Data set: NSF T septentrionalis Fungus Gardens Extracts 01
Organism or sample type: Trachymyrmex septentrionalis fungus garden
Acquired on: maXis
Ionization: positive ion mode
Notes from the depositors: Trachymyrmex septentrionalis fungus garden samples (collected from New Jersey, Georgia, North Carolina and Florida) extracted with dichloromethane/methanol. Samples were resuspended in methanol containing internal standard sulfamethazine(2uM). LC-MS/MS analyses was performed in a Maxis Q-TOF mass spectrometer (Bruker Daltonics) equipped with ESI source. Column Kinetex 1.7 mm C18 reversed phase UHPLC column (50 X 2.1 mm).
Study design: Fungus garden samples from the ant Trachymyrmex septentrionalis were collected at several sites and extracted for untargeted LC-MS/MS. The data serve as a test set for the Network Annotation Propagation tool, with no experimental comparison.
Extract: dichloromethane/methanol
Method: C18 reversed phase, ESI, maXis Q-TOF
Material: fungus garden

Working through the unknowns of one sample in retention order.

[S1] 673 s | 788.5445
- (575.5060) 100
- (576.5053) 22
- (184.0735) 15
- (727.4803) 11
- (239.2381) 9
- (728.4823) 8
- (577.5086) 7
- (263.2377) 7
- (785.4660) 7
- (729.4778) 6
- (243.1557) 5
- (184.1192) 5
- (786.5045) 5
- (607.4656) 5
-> Likely the lipid PS 36:2 (C42H78NO10P, [M+H]+). Confidence 0.75.

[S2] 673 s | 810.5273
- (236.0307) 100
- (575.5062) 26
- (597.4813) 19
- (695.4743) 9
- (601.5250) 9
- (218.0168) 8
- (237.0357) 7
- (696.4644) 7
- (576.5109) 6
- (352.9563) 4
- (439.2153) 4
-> Ion C42H78NNaO10P+, likely [M+Na]+ of C42H78NO10P; structure open. Likely class: Glycerophospholipids. Confidence 0.86.
Possible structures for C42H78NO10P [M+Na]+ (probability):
CCCCCC=CCC=CCCCCCCCC(=O)OC(COC(=O)CCCCCCCCCCCCCCC)COP(=O)(O)OCCNC(C)C(=O)O 0.30
something else 0.70

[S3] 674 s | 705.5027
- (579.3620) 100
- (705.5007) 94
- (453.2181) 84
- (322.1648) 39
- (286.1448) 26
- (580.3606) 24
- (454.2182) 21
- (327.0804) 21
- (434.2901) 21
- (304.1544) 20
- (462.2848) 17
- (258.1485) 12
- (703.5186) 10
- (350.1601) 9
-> Ion formula probably C45H70O4P+. A better scan would help confirm this.
